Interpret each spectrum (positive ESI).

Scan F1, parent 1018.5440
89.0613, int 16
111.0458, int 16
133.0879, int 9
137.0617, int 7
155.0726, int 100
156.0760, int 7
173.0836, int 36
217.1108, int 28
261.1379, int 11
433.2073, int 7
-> Ion formula probably C46H84NO23+. RT = 305 s.
Peak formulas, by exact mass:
- 433.2073 = C20H33O10+

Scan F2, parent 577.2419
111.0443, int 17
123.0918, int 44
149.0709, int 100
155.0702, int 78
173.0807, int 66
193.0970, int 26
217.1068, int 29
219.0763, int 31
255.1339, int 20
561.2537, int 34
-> Small ions: 123.0918 C7H11N2+. No confident formula. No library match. RT = 291 s

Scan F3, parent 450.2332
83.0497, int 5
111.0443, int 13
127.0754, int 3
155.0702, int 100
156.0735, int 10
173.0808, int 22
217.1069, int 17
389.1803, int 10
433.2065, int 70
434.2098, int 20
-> Likely 1,4,7,14,17,20-hexaoxacyclohexacosane-8,13,21,26-tetrone, O=C1CCCCC(=O)OCCOCCOC(=O)CCCCC(=O)OCCOCCO1 (C20H32O10, [M+NH4]+). RT = 302 s.
Structure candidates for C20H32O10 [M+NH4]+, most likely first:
- 1,4,7,14,17,20-hexaoxacyclohexacosane-8,13,21,26-tetrone, O=C1CCCCC(=O)OCCOCCOC(=O)CCCCC(=O)OCCOCCO1 74%
- not listed 26%
Peak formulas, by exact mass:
- 433.2065 = C20H33O10+ loss of NH3
- 389.1803 = C18H29O9+ loss of C2H7NO
- 217.1069 = C10H17O5+
- 111.0443 = C6H7O2+
- 83.0497 = C5H7O+

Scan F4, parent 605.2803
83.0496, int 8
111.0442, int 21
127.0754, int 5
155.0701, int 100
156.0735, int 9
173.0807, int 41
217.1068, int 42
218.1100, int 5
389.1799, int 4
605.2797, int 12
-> Likely formula C28H44O14 ([M+H]+, ion C28H45O14+). RT = 295 s.
Peak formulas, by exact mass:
- 605.2797 = C28H45O14+ precursor
- 389.1799 = C18H29O9+
- 217.1068 = C10H17O5+
- 127.0754 = C7H11O2+
- 111.0442 = C6H7O2+
- 83.0496 = C5H7O+

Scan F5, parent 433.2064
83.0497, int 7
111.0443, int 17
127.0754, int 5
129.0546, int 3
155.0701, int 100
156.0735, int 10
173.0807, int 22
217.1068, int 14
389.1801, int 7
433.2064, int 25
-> Tentatively 1,4,7,14,17,20-hexaoxacyclohexacosane-8,13,21,26-tetrone, O=C1CCCCC(=O)OCCOCCOC(=O)CCCCC(=O)OCCOCCO1 (C20H32O10, [M+H]+). Class: Carboxylic acids and derivatives. RT = 300 s.
Structure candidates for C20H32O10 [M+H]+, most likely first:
- 1,4,7,14,17,20-hexaoxacyclohexacosane-8,13,21,26-tetrone, O=C1CCCCC(=O)OCCOCCOC(=O)CCCCC(=O)OCCOCCO1 67%
- not listed 33%
Peak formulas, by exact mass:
- 433.2064 = C20H33O10+ precursor
- 389.1801 = C18H29O9+ loss of C2H4O
- 217.1068 = C10H17O5+
- 127.0754 = C7H11O2+
- 111.0443 = C6H7O2+
- 83.0497 = C5H7O+

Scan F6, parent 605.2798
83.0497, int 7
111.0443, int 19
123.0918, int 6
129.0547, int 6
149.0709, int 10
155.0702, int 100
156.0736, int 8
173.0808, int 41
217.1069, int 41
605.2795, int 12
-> Ion formula probably C28H45O14+. A better scan would help confirm this. RT = 315 s.
Peak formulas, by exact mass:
- 605.2795 = C28H45O14+ precursor
- 217.1069 = C10H17O5+
- 129.0547 = C6H9O3+
- 111.0443 = C6H7O2+
- 83.0497 = C5H7O+

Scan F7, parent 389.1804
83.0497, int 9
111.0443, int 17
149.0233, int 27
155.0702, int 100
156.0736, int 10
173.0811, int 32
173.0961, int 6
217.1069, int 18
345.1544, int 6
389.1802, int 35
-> Tentatively 1,4,7,14,17-pentaoxacyclotricosane-8,13,18,23-tetrone, O=C1CCCCC(=O)OCCOC(=O)CCCCC(=O)OCCOCCO1 (C18H28O9, [M+H]+). RT = 315 s.
Structure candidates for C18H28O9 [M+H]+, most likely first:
- 1,4,7,14,17-pentaoxacyclotricosane-8,13,18,23-tetrone, O=C1CCCCC(=O)OCCOC(=O)CCCCC(=O)OCCOCCO1 65%
- not listed 35%
Peak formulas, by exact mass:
- 389.1802 = C18H29O9+ precursor
- 345.1544 = C16H25O8+ loss of C2H4O
- 217.1069 = C10H17O5+
- 173.0961 = C12H13O+
- 149.0233 = C8H5O3+
- 111.0443 = C6H7O2+
- 83.0497 = C5H7O+

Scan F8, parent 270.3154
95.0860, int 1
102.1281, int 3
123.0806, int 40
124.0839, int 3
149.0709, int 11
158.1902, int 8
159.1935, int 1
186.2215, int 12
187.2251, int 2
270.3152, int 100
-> Ion formula C18H40N+; adduct and structure open. RT = 319 s

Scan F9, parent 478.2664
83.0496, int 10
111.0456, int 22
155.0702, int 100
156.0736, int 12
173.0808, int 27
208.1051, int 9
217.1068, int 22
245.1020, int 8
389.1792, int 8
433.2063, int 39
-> Small ions: 111.0456 C6H7O2+. No confident formula. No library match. RT = 313 s

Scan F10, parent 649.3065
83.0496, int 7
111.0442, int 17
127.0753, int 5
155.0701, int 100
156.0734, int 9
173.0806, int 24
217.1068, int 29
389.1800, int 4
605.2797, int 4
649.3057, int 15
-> Ion formula probably C30H49O15+. RT = 309 s.
Structure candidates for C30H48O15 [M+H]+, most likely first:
- O=C1CCCCC(=O)OCCOCCOC(=O)CCCCC(=O)OCCOCCOC(=O)CCCCC(=O)OCCOCCO1 (in silico) 22%
- not listed 78%
Peak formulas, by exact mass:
- 649.3057 = C30H49O15+ precursor
- 389.1800 = C18H29O9+
- 217.1068 = C10H17O5+
- 127.0753 = C7H11O2+
- 111.0442 = C6H7O2+
- 83.0496 = C5H7O+

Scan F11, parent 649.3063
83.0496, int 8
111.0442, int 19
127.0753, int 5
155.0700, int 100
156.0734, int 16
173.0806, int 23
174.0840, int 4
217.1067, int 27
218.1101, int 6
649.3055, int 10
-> Ion formula probably C30H49O15+. RT = 292 s.
Structure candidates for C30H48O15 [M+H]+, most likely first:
- O=C1CCCCC(=O)OCCOCCOC(=O)CCCCC(=O)OCCOCCOC(=O)CCCCC(=O)OCCOCCO1 (in silico) 22%
- not listed 78%
Peak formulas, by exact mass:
- 649.3055 = C30H49O15+ precursor
- 217.1067 = C10H17O5+
- 127.0753 = C7H11O2+
- 111.0442 = C6H7O2+
- 83.0496 = C5H7O+

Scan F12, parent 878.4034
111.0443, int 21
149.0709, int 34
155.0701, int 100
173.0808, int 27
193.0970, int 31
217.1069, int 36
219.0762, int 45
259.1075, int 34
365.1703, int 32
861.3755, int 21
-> Ion formula probably C41H60N5O16+. RT = 307 s.
Peak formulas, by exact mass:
- 861.3755 = C41H57N4O16+ loss of NH3
- 259.1075 = C14H15N2O3+
- 219.0762 = C11H11N2O3+
- 217.1069 = C10H17O5+
- 193.0970 = C10H13N2O2+
- 149.0709 = C8H9N2O+
- 111.0443 = C6H7O2+

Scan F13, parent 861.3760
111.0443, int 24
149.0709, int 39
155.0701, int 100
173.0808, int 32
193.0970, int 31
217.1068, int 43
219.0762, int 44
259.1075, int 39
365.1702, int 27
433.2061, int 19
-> No confident formula. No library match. RT = 318 s

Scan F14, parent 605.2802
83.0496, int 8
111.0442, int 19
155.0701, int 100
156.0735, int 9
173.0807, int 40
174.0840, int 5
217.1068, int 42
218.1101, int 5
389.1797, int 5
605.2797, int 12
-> Likely formula C28H44O14 ([M+H]+, ion C28H45O14+). RT = 301 s.
Peak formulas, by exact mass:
- 605.2797 = C28H45O14+ precursor
- 389.1797 = C18H29O9+
- 217.1068 = C10H17O5+
- 111.0442 = C6H7O2+
- 83.0496 = C5H7O+

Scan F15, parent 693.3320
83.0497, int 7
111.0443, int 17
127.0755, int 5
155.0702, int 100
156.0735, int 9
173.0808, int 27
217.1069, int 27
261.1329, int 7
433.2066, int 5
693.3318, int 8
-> Likely formula C32H52O16 ([M+H]+, ion C32H53O16+). RT = 299 s.
Peak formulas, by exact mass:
- 693.3318 = C32H53O16+ precursor
- 433.2066 = C20H33O10+
- 261.1329 = C12H21O6+
- 217.1069 = C10H17O5+
- 127.0755 = C7H11O2+
- 111.0443 = C6H7O2+
- 83.0497 = C5H7O+

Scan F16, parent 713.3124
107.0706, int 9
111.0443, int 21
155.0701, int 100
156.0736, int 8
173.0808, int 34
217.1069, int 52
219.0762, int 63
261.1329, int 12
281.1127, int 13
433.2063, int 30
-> Small ions: 107.0706 C4H11O3+. No confident formula. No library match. RT = 294 s

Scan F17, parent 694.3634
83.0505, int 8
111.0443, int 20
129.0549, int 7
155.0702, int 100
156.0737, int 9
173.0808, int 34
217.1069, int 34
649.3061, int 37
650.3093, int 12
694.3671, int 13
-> Neutral losses: C2H7N to 649.3061. Small ions: 83.0505 C5H7O+. No confident formula. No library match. RT = 305 s

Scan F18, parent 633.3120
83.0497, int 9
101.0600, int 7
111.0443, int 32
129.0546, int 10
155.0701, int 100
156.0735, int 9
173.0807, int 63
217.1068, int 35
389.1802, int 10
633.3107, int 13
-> Ion formula probably C30H49O14+. RT = 320 s.
Peak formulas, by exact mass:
- 633.3107 = C30H49O14+ precursor
- 389.1802 = C18H29O9+
- 217.1068 = C10H17O5+
- 129.0546 = C6H9O3+
- 111.0443 = C6H7O2+
- 101.0600 = C5H9O2+
- 83.0497 = C5H7O+

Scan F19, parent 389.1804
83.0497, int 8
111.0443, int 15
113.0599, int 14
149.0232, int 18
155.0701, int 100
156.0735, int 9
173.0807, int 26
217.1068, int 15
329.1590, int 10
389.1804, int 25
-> Tentatively 1,4,7,14,17-pentaoxacyclotricosane-8,13,18,23-tetrone, O=C1CCCCC(=O)OCCOC(=O)CCCCC(=O)OCCOCCO1 (C18H28O9, [M+H]+). RT = 309 s.
Structure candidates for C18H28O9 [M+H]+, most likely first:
- 1,4,7,14,17-pentaoxacyclotricosane-8,13,18,23-tetrone, O=C1CCCCC(=O)OCCOC(=O)CCCCC(=O)OCCOCCO1 65%
- not listed 35%
Peak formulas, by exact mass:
- 389.1804 = C18H29O9+ precursor
- 329.1590 = C16H25O7+ loss of C2H4O2
- 217.1068 = C10H17O5+
- 149.0232 = C8H5O3+
- 113.0599 = C6H9O2+
- 111.0443 = C6H7O2+
- 83.0497 = C5H7O+

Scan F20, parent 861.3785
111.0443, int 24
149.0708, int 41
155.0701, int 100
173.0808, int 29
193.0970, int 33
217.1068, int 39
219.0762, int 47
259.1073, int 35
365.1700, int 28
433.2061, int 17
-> No confident formula. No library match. RT = 294 s

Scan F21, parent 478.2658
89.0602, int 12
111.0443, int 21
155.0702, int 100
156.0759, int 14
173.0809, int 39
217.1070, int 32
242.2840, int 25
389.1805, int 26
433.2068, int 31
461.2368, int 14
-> Ion formula C22H40NO10+; adduct and structure open. A better scan would help confirm this. RT = 291 s.
Peak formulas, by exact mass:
- 461.2368 = C22H37O10+ loss of NH3
- 433.2068 = C20H33O10+ loss of C2H7N
- 389.1805 = C18H29O9+ loss of C4H11NO
- 242.2840 = C16H36N+
- 217.1070 = C10H17O5+
- 111.0443 = C6H7O2+
- 89.0602 = C4H9O2+

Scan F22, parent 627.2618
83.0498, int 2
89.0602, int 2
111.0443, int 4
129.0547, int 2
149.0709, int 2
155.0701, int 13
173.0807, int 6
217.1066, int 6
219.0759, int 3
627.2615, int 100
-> Ion formula probably C28H44NaO14+. This ion alone may not settle the call. RT = 311 s.
Peak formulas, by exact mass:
- 627.2615 = C28H44NaO14+ precursor
- 129.0547 = C6H9O3+
- 111.0443 = C6H7O2+
- 89.0602 = C4H9O2+
- 83.0498 = C5H7O+

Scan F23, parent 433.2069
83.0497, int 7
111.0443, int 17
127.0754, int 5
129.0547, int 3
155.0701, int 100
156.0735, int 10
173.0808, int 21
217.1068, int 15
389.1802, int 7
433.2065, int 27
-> Tentatively 1,4,7,14,17,20-hexaoxacyclohexacosane-8,13,21,26-tetrone, O=C1CCCCC(=O)OCCOCCOC(=O)CCCCC(=O)OCCOCCO1 (C20H32O10, [M+H]+). RT = 317 s.
Structure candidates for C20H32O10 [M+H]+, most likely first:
- 1,4,7,14,17,20-hexaoxacyclohexacosane-8,13,21,26-tetrone, O=C1CCCCC(=O)OCCOCCOC(=O)CCCCC(=O)OCCOCCO1 67%
- not listed 33%
Peak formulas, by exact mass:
- 433.2065 = C20H33O10+ precursor
- 389.1802 = C18H29O9+ loss of C2H4O
- 217.1068 = C10H17O5+
- 127.0754 = C7H11O2+
- 111.0443 = C6H7O2+
- 83.0497 = C5H7O+

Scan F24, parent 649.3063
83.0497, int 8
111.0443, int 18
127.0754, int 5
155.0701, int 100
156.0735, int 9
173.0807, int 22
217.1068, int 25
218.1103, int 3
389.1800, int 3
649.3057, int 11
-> Ion formula probably C30H49O15+. RT = 298 s.
Structure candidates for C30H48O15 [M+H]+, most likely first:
- O=C1CCCCC(=O)OCCOCCOC(=O)CCCCC(=O)OCCOCCOC(=O)CCCCC(=O)OCCOCCO1 (in silico) 22%
- not listed 78%
Peak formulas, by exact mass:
- 649.3057 = C30H49O15+ precursor
- 217.1068 = C10H17O5+
- 127.0754 = C7H11O2+
- 111.0443 = C6H7O2+
- 83.0497 = C5H7O+

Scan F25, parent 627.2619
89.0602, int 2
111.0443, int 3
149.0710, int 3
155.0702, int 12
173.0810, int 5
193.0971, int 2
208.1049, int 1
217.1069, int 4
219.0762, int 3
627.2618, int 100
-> Ion formula probably C28H44NaO14+. This ion alone may not settle the call. RT = 317 s.
Peak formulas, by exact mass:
- 627.2618 = C28H44NaO14+ precursor
- 111.0443 = C6H7O2+
- 89.0602 = C4H9O2+

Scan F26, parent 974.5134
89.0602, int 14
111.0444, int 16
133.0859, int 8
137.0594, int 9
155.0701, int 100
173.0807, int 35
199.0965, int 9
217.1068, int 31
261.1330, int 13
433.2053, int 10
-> Ion formula probably C44H80NO22+. RT = 305 s.
Peak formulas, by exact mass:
- 261.1330 = C12H21O6+
- 217.1068 = C10H17O5+
- 199.0965 = C10H15O4+
- 137.0594 = C8H9O2+
- 111.0444 = C6H7O2+
- 89.0602 = C4H9O2+

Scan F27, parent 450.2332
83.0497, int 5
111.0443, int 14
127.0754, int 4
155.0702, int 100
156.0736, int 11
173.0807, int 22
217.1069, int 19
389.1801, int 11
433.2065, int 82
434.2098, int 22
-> Likely 1,4,7,14,17,20-hexaoxacyclohexacosane-8,13,21,26-tetrone, O=C1CCCCC(=O)OCCOCCOC(=O)CCCCC(=O)OCCOCCO1 (C20H32O10, [M+NH4]+). Class: Carboxylic acids and derivatives. RT = 291 s.
Structure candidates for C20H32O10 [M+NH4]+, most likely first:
- 1,4,7,14,17,20-hexaoxacyclohexacosane-8,13,21,26-tetrone, O=C1CCCCC(=O)OCCOCCOC(=O)CCCCC(=O)OCCOCCO1 74%
- not listed 26%
Peak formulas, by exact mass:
- 433.2065 = C20H33O10+ loss of NH3
- 389.1801 = C18H29O9+ loss of C2H7NO
- 217.1069 = C10H17O5+
- 111.0443 = C6H7O2+
- 83.0497 = C5H7O+

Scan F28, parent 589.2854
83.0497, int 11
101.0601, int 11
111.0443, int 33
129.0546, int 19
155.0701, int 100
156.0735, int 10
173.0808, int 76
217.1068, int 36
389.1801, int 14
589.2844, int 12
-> Ion formula probably C28H45O13+. RT = 318 s.
Peak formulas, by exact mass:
- 589.2844 = C28H45O13+ precursor
- 389.1801 = C18H29O9+
- 217.1068 = C10H17O5+
- 129.0546 = C6H9O3+
- 111.0443 = C6H7O2+
- 101.0601 = C5H9O2+
- 83.0497 = C5H7O+

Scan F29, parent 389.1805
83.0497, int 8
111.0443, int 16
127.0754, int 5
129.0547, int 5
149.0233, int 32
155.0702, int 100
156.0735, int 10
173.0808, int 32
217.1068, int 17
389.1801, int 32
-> Tentatively 1,4,7,14,17-pentaoxacyclotricosane-8,13,18,23-tetrone, O=C1CCCCC(=O)OCCOC(=O)CCCCC(=O)OCCOCCO1 (C18H28O9, [M+H]+). RT = 322 s.
Structure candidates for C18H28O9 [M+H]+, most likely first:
- 1,4,7,14,17-pentaoxacyclotricosane-8,13,18,23-tetrone, O=C1CCCCC(=O)OCCOC(=O)CCCCC(=O)OCCOCCO1 65%
- not listed 35%
Peak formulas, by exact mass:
- 389.1801 = C18H29O9+ precursor
- 217.1068 = C10H17O5+
- 149.0233 = C8H5O3+
- 129.0547 = C6H9O3+
- 127.0754 = C7H11O2+
- 111.0443 = C6H7O2+
- 83.0497 = C5H7O+

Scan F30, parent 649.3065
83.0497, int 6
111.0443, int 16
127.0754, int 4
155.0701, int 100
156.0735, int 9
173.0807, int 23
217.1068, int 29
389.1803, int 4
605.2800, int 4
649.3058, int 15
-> Ion formula probably C30H49O15+. RT = 315 s.
Structure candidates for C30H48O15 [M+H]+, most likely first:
- O=C1CCCCC(=O)OCCOCCOC(=O)CCCCC(=O)OCCOCCOC(=O)CCCCC(=O)OCCOCCO1 (in silico) 22%
- not listed 78%
Peak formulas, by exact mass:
- 649.3058 = C30H49O15+ precursor
- 389.1803 = C18H29O9+
- 217.1068 = C10H17O5+
- 127.0754 = C7H11O2+
- 111.0443 = C6H7O2+
- 83.0497 = C5H7O+

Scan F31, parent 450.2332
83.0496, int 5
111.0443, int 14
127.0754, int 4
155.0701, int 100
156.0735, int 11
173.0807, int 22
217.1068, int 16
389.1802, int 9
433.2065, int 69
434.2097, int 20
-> Likely 1,4,7,14,17,20-hexaoxacyclohexacosane-8,13,21,26-tetrone, O=C1CCCCC(=O)OCCOCCOC(=O)CCCCC(=O)OCCOCCO1 (C20H32O10, [M+NH4]+). RT = 318 s.
Structure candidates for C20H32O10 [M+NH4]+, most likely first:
- 1,4,7,14,17,20-hexaoxacyclohexacosane-8,13,21,26-tetrone, O=C1CCCCC(=O)OCCOCCOC(=O)CCCCC(=O)OCCOCCO1 74%
- not listed 26%
Peak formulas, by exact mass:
- 433.2065 = C20H33O10+ loss of NH3
- 389.1802 = C18H29O9+ loss of C2H7NO
- 217.1068 = C10H17O5+
- 111.0443 = C6H7O2+
- 83.0496 = C5H7O+

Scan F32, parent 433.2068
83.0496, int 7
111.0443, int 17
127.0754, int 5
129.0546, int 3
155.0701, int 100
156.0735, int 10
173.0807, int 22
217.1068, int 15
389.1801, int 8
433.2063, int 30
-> Tentatively 1,4,7,14,17,20-hexaoxacyclohexacosane-8,13,21,26-tetrone, O=C1CCCCC(=O)OCCOCCOC(=O)CCCCC(=O)OCCOCCO1 (C20H32O10, [M+H]+). Class: Carboxylic acids and derivatives. RT = 311 s.
Structure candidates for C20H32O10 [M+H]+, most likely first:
- 1,4,7,14,17,20-hexaoxacyclohexacosane-8,13,21,26-tetrone, O=C1CCCCC(=O)OCCOCCOC(=O)CCCCC(=O)OCCOCCO1 67%
- not listed 33%
Peak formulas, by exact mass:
- 433.2063 = C20H33O10+ precursor
- 389.1801 = C18H29O9+ loss of C2H4O
- 217.1068 = C10H17O5+
- 127.0754 = C7H11O2+
- 111.0443 = C6H7O2+
- 83.0496 = C5H7O+

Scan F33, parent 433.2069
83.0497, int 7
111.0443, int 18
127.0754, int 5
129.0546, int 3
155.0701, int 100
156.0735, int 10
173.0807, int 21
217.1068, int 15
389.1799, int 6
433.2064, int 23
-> Tentatively 1,4,7,14,17,20-hexaoxacyclohexacosane-8,13,21,26-tetrone, O=C1CCCCC(=O)OCCOCCOC(=O)CCCCC(=O)OCCOCCO1 (C20H32O10, [M+H]+). RT = 306 s.
Structure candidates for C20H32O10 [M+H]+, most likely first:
- 1,4,7,14,17,20-hexaoxacyclohexacosane-8,13,21,26-tetrone, O=C1CCCCC(=O)OCCOCCOC(=O)CCCCC(=O)OCCOCCO1 67%
- not listed 33%
Peak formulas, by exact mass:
- 433.2064 = C20H33O10+ precursor
- 389.1799 = C18H29O9+ loss of C2H4O
- 217.1068 = C10H17O5+
- 127.0754 = C7H11O2+
- 111.0443 = C6H7O2+
- 83.0497 = C5H7O+

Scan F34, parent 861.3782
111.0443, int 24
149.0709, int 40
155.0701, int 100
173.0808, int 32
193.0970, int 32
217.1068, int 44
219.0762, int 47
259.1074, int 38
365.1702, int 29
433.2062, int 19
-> No confident formula. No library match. RT = 300 s

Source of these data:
Species: Homo sapiens
Instrument: Q Exactive
Preparation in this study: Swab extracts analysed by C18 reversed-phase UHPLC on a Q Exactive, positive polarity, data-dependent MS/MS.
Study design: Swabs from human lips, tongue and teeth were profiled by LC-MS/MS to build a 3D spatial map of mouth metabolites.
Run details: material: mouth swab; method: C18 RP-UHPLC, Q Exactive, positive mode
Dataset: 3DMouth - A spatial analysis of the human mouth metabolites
